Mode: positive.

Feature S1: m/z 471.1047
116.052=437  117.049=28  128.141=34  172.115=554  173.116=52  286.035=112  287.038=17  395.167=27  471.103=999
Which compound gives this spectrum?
Reads as aluminium adduct ion (AlC17H25O12Na+). (p = 0.61). Observed at 5.4 min.

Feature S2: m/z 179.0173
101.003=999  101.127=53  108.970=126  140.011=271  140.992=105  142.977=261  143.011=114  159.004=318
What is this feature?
Tentative composition C4H12NaO2S2+. A better scan would help confirm this. Much of the strong signal is not assigned to this ion. Observed at 0.6 min.

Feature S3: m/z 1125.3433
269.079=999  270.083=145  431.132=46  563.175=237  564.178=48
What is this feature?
Tentative composition C54H61O26+. Another ion of the same compound would help confirm this. (p = 0.88). Observed at 2.3 min.
Annotated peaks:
269.079: C16H13O4+

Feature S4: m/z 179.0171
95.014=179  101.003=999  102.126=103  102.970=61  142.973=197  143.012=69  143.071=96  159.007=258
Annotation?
Tentative composition C4H12NaO2S2+. A better scan would help confirm this. (p = 0.66). Observed at 1.4 min.
Annotated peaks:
101.003: C2H6NaOS+ (C2H6OS lost)

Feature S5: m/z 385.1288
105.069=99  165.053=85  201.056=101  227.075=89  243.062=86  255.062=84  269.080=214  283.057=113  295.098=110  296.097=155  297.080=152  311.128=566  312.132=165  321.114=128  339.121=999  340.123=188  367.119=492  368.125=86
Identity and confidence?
Tentative composition C21H21O7+. (p = 0.87). Observed at 3.4 min.
Annotated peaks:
105.069: C8H9+
165.053: C9H9O3+
201.056: C12H9O3+ (C9H12O4 lost)
269.080: C16H13O4+ (C5H8O3 lost)
283.057: C16H11O5+ (C5H10O2 lost)
295.098: C18H15O4+ (C3H6O3 lost)
311.128: C19H19O4+ (C2H2O3 lost)
321.114: C20H17O4+ (CH2O2 + H2O lost)
339.121: C20H19O5+ (CH2O2 lost)
367.119: C21H19O6+ (H2O lost)

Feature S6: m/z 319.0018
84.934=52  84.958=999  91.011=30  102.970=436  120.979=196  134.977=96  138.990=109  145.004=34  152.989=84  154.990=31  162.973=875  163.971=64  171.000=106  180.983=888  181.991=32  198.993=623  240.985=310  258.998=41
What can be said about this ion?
Likely inorganic or metal-containing ion. (p = 0.80). Observed at 8.0 min.

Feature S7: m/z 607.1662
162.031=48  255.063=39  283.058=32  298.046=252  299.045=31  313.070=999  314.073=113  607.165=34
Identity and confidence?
Tentatively COc1cc2c(=O)c(-c3ccc4c(c3)OCO4)coc2cc1OC1OC(COC2OCC(O)(CO)C2O)C(O)C(O)C1O or a related isomer (C28H30O15, [M+H]+). Likely class: Isoflavonoids. (p = 0.59). Observed at 2.3 min.
Ranked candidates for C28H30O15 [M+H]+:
COc1cc2c(=O)c(-c3ccc4c(c3)OCO4)coc2cc1OC1OC(COC2OCC(O)(CO)C2O)C(O)C(O)C1O (0.32)
COc1cc2c(=O)c(-c3ccc4c(c3)OCO4)coc2cc1OC1OC(CO)C(O)C(O)C1OC1OCC(O)(CO)C1O (in silico) (0.04)
something else (0.64)
Annotated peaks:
313.070: C17H13O6+
607.165: C28H31O15+ precursor

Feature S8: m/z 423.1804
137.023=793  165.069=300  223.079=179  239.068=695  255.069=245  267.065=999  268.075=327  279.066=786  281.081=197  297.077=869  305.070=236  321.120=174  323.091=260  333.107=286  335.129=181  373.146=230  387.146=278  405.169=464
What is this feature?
Tentative composition C25H27O6+. (p = 0.82). Observed at 3.4 min.
Annotated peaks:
137.023: C7H5O3+
165.069: C13H9+
239.068: C15H11O3+ (C10H16O3 lost)
267.065: C16H11O4+ (C9H16O2 lost)
279.066: C17H11O4+ (C8H16O2 lost)
281.081: C17H13O4+ (C8H14O2 lost)
297.077: C17H13O5+ (C8H14O lost)
323.091: C19H15O5+ (C6H12O lost)
335.129: C21H19O4+ (C4H8O2 lost)
373.146: C24H21O4+ (CH6O2 lost)
405.169: C25H25O5+ (H2O lost)

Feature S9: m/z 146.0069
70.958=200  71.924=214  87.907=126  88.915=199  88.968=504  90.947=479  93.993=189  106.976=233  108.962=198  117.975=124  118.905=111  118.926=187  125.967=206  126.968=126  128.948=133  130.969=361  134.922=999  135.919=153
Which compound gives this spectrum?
Likely inorganic or metal-containing ion. A better scan would help confirm this. (p = 0.69). Observed at 7.9 min.

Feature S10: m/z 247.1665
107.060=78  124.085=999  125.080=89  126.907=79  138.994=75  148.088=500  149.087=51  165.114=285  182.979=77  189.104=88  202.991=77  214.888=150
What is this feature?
Tentative composition C12H19N6+. (p = 0.74). Observed at 7.8 min.
Annotated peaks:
107.060: C6H7N2+ (C6H12N4 lost)
124.085: C6H10N3+ (C6H9N3 lost)
148.088: C8H10N3+ (C4H9N3 lost)
165.114: C8H13N4+ (C4H6N2 lost)

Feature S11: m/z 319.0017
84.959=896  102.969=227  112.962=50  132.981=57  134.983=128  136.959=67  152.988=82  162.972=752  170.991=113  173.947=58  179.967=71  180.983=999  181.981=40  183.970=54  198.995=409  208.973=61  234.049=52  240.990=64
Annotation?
Likely inorganic or metal-containing ion. (p = 0.80). Observed at 1.1 min.

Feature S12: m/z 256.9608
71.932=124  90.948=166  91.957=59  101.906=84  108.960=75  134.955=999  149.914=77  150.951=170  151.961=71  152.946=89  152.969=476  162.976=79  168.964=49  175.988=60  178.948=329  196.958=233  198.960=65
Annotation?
Likely inorganic or metal-containing ion. (p = 0.80). Observed at 8.0 min.

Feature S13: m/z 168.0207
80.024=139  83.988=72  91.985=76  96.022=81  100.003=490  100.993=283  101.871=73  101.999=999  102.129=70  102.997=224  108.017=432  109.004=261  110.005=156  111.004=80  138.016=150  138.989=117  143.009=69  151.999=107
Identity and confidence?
Reads as magnesium adduct ion (MgC5H8N2OS+). (p = 0.67). Observed at 1.0 min.

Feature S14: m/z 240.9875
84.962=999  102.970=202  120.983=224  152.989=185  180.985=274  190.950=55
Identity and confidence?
Likely inorganic or metal-containing ion. (p = 0.80). Observed at 7.9 min.

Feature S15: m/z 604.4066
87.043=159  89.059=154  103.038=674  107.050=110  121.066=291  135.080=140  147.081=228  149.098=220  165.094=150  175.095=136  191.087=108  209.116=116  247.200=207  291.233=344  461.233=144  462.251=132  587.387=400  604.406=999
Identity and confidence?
Tentative composition C31H58NO10+. A better scan would help confirm this. (p = 0.78). Observed at 4.1 min.
Ranked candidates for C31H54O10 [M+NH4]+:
CCCCCCCCCc1ccc(OCCOCCOCCOCCOCCOCCOCCOCC(=O)O)cc1 (0.10)
something else (0.90)
Annotated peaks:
87.043: C4H7O2+
89.059: C4H9O2+
103.038: C4H7O3+
107.050: C7H7O+
121.066: C8H9O+
135.080: C9H11O+
147.081: C10H11O+
175.095: C8H15O4+
191.087: C15H11+
209.116: C12H17O3+
291.233: C19H31O2+
604.406: C31H58NO10+ precursor

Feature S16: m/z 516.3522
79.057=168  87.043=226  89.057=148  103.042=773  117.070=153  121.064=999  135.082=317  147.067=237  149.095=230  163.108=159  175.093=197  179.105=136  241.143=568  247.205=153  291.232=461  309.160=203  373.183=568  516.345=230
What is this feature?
Composition C27H50NO8+; not identified further. A better scan would help confirm this. (p = 0.93). Observed at 4.2 min.
Annotated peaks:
87.043: C4H7O2+
117.070: C9H9+
121.064: C8H9O+
135.082: C9H11O+
149.095: C10H13O+
179.105: C11H15O2+
241.143: C13H21O4+
247.205: C17H27O+
291.232: C19H31O2+
373.183: C18H29O8+ (C9H21N lost)

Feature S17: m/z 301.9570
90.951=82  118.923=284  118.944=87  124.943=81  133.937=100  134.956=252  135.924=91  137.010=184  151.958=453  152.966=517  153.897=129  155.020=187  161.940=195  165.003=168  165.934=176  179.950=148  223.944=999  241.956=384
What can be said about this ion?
Likely inorganic or metal-containing ion. (p = 0.80). Observed at 8.0 min.

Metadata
MS platform: Maxis II HD Bruker q-TOF
Study design: A spectral library of natural product standards from the NIH NGC collection, analysed by untargeted LC-MS/MS in positive ionization mode. Each run is a pooled well of pure compounds from a 96-well plate, so there are no experimental groups to compare.
Run type: standard
Material: (E)-1-(4-hydroxy-3-methoxyphenyl)dec-4-en-3-one
Title: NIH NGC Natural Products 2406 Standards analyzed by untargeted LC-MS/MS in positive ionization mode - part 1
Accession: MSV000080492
